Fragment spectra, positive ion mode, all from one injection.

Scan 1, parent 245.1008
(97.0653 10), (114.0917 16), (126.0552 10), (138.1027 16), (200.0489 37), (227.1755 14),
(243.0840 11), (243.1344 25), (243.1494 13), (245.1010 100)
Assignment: Small ions: 138.1027 C7H12N3+, 97.0653 C6H9O+. Formula: undetermined. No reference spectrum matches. Observed at 1.9 min.

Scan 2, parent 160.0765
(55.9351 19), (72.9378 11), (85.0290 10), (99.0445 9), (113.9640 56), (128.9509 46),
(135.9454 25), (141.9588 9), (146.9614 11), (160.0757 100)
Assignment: Best ion formula, uncertain: C10H10NO+. The call may need more than this one scan. Much of the strong signal is not assigned to this ion. Observed at 1.9 min.

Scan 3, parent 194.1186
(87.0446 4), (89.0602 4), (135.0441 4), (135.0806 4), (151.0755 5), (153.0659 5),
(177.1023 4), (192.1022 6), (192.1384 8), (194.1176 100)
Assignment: Likely formula C11H15NO2 ([M+H]+, ion C11H16NO2+). Observed at 1.9 min.
Peak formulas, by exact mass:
- 87.0446 C4H7O2+
- 135.0441 C8H7O2+ (C3H9N lost)
- 135.0806 C9H11O+ (C2H5NO lost)
- 151.0755 C9H11O2+ (C2H5N lost)
- 194.1176 C11H16NO2+ precursor

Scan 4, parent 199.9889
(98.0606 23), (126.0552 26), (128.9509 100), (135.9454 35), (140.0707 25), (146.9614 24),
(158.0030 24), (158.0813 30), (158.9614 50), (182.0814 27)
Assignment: Reads as iron adduct ion (FeC5H8N2O3+). Observed at 1.9 min.

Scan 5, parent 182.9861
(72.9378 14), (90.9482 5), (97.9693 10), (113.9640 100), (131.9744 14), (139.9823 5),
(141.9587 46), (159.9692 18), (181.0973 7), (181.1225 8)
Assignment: Likely inorganic or metal-containing ion. Observed at 1.9 min.

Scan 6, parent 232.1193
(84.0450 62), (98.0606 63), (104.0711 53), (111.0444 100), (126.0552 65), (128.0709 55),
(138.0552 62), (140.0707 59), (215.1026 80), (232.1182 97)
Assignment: Best ion formula, uncertain: C10H18NO5+. Observed at 1.9 min.
Peak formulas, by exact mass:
- 84.0450 C4H6NO+
- 98.0606 C5H8NO+
- 104.0711 C4H10NO2+
- 111.0444 C6H7O2+
- 126.0552 C6H8NO2+
- 128.0709 C6H10NO2+
- 138.0552 C7H8NO2+ (C3H10O3 lost)
- 140.0707 C7H10NO2+ (C3H8O3 lost)
- 232.1182 C10H18NO5+ precursor

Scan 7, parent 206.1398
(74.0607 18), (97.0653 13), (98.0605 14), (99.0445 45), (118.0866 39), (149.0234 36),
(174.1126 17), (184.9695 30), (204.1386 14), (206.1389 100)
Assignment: Best ion formula, uncertain: C9H20NO4+. Observed at 1.9 min.
Peak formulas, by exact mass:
- 74.0607 C3H8NO+
- 97.0653 C6H9O+
- 98.0605 C5H8NO+
- 99.0445 C5H7O2+
- 118.0866 C5H12NO2+ (C4H8O2 lost)
- 174.1126 C8H16NO3+ (CH4O lost)
- 206.1389 C9H20NO4+ precursor

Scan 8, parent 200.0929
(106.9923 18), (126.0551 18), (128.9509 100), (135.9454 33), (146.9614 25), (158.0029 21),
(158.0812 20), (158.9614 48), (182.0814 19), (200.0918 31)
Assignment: Ion formula C9H14NO4+; adduct and structure open. Another ion of the same compound would help confirm this. Much of the strong signal is not assigned to this ion. Observed at 1.9 min.

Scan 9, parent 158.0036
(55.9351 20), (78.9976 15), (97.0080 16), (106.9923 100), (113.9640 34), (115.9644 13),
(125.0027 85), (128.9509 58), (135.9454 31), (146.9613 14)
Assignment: Likely inorganic or metal-containing ion. A better scan would help confirm this. Observed at 1.9 min.

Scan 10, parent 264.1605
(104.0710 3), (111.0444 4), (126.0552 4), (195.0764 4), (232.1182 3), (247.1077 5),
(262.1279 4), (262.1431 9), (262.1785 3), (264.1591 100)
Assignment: Best ion formula, uncertain: C15H22NO3+. Observed at 1.9 min.

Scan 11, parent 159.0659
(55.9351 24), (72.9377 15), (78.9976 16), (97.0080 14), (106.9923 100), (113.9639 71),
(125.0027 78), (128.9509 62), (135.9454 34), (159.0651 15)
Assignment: Best ion formula, uncertain: C7H11O4+. Another ion of the same compound would help confirm this. Much of the strong signal is not assigned to this ion. Observed at 1.9 min.

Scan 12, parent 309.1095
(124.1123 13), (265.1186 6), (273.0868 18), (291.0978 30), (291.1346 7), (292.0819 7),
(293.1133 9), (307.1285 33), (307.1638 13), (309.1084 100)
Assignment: Best ion formula, uncertain: C14H17N2O6+. Observed at 1.9 min.
Possible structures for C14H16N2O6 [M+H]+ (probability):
- Indicaxanthin, O=C([O-])C1=CC(=CC=[N+]2CCCC2C(=O)O)CC(C(=O)O)N1 0.45
- COc1c2n(cc(C(=O)O)c1=O)CC1OCCC(C)N1C2=O 0.03
- not listed 0.52
Peak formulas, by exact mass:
- 124.1123 C8H14N+
- 265.1186 C13H17N2O4+ (CO2 lost)
- 273.0868 C14H13N2O4+ (2 H2O lost)
- 291.0978 C14H15N2O5+ (H2O lost)
- 292.0819 C14H14NO6+ (NH3 lost)
- 309.1084 C14H17N2O6+ precursor

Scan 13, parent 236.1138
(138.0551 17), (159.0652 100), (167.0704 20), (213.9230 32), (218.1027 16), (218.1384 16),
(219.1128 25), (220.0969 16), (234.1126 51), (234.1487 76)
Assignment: Best ion formula, uncertain: C9H18NO6+. Observed at 2.0 min.

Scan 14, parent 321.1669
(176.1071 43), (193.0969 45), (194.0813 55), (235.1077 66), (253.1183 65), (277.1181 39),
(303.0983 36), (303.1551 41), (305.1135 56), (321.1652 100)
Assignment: Likely formula C13H24N2O7 ([M+H]+, ion C13H25N2O7+). Observed at 2.0 min.
Peak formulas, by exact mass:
- 176.1071 C11H14NO+
- 193.0969 C10H13N2O2+
- 194.0813 C10H12NO3+
- 235.1077 C12H15N2O3+ (CH10O4 lost)
- 253.1183 C12H17N2O4+ (CH8O3 lost)
- 303.1551 C13H23N2O6+ (H2O lost)
- 321.1652 C13H25N2O7+ precursor

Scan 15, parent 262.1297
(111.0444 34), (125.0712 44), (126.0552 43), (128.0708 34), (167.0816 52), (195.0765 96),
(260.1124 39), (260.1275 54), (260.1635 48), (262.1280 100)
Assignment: Best ion formula, uncertain: C11H20NO6+. May be an in-source fragment. Observed at 2.0 min.

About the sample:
Listed for the study as a whole: Synechococcus, environmental samples
Acquired on: Q Exactive HF-X
Preparation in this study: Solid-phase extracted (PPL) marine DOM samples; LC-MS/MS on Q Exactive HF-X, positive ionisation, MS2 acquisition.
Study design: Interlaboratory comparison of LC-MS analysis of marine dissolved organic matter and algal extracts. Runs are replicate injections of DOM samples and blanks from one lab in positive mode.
Method: positive mode, MS2, Q Exactive HF-X
Dataset: DOM Interlab-LCMS 2021 - lab 18
Tags: DOM, Interlab LCMS
MassIVE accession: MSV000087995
